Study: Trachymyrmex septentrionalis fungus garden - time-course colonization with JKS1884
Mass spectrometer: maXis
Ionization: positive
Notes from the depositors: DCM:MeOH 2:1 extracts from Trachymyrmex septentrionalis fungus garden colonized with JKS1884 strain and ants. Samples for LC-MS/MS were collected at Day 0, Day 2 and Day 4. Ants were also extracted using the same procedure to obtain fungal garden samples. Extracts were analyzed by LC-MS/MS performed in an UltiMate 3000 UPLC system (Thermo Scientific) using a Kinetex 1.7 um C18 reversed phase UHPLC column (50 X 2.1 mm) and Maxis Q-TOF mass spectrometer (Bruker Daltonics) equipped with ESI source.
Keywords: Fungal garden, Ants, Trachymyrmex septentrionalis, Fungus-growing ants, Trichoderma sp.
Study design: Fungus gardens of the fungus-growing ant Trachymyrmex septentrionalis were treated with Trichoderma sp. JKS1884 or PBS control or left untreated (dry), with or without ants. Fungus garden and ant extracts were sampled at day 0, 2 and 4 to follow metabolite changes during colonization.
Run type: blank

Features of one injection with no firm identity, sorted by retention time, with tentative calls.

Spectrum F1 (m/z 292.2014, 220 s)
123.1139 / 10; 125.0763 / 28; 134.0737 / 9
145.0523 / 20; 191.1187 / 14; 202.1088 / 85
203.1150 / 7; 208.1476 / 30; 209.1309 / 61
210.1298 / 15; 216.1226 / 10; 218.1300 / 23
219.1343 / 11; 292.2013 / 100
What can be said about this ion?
Likely formula C16H25N3O2 ([M+H]+, ion C16H26N3O2+). Class: Organonitrogen compounds. A better scan would help confirm this.
Assigned peaks: 134.0737 C9H10O+•; 145.0523 C9H7NO+•; 191.1187 C11H15N2O+; 208.1476 C13H20O2+•; 209.1309 C11H17N2O2+ (C5H9N lost); 210.1298 C15H16N+ (CH10N2O2 lost); 218.1300 C12H16N3O+ (C4H10O lost); 292.2013 precursor
Possible structures for C16H25N3O2 [M+H]+ (probability): Cc1cc(NC(=O)C(C)(C)C)ncc1NC(=O)C(C)(C)C (15%); Cc1cnc(NC(=O)C(C)(C)C)cc1NC(=O)C(C)(C)C (in silico) (3%); other (82%)

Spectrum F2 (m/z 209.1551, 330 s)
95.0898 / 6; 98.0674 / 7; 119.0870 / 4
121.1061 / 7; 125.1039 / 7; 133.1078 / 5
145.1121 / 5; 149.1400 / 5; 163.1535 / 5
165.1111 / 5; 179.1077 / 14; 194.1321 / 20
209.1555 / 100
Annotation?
Fragments with one fitting formula: 119.0870 C9H11+. No formula scored well. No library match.

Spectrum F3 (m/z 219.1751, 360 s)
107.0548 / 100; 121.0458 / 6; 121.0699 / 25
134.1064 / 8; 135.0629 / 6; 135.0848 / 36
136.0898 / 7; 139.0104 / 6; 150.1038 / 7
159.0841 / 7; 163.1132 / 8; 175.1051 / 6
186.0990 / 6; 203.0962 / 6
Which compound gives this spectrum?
Ion formula probably C15H23O+. May be an in-source fragment. Much of the strong signal is not assigned to this ion.

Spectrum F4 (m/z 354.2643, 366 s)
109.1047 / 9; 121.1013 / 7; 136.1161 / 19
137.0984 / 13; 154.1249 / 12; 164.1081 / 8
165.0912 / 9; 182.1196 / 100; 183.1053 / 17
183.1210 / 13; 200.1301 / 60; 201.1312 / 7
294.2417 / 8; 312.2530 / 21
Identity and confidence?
The ion is C20H36NO4+. A better scan would help confirm this.
Assigned peaks: 121.1013 C9H13+; 164.1081 C10H14NO+; 165.0912 C10H13O2+; 182.1196 C10H16NO2+; 183.1053 C13H13N+•; 200.1301 C10H18NO3+; 312.2530 C18H34NO3+ (C2H2O lost)

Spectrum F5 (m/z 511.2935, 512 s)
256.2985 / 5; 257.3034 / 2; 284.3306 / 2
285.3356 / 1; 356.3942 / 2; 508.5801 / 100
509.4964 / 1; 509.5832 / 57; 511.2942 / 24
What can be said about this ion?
The ion is C29H45NaO4P+. This ion alone may not settle the call. Much of the strong signal is not assigned to this ion.

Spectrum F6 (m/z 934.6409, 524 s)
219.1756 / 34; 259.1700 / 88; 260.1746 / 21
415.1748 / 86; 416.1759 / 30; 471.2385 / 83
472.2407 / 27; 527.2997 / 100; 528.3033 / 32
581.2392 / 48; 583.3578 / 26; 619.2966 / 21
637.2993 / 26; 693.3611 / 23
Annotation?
Ion formula probably C56H88NO10+. This ion alone may not settle the call.
Assigned peaks: 219.1756 C15H23O+; 259.1700 C17H23O2+; 415.1748 C23H27O7+; 471.2385 C27H35O7+; 527.2997 C31H43O7+; 581.2392 C32H37O10+

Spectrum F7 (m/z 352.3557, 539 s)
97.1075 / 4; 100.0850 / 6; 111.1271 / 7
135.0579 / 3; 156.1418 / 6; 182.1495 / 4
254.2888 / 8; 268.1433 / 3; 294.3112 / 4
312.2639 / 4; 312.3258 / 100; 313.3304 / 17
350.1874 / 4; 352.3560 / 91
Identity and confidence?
Tentative formulas, best first: C23H46NO+ (24% of fragment height). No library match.

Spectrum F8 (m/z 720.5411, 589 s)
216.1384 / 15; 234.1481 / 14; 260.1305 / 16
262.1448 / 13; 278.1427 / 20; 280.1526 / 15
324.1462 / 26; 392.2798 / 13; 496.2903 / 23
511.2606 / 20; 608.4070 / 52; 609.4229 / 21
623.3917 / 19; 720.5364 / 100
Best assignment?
Tentative formulas, best first: C42H74NO8+ (63% of fragment height). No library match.

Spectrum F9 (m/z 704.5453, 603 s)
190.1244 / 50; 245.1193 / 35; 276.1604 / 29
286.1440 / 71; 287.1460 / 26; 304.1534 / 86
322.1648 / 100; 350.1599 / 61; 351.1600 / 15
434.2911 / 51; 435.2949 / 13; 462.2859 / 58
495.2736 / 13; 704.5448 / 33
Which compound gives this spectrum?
Tentative formulas, best first: C42H74NO7+ (81% of fragment height). Top candidate: [M+H]+ of C42H73NO7. Under C42H74NO7+: assigned ions: 462.2859 C26H40NO6+, 434.2911 C25H40NO5+, 351.1600 C22H23O4+, 350.1599 C18H24NO6+, 322.1648 C17H24NO5+, 286.1440 C17H20NO3+, 276.1604 C16H22NO3+, 245.1193 C15H17O3+, 190.1244 C12H16NO+. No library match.

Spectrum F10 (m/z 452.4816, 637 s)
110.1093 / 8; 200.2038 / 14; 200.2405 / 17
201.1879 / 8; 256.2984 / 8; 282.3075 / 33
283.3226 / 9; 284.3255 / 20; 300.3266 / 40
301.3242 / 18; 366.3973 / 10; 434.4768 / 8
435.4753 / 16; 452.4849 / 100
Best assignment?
Ion formula probably C30H62NO+.
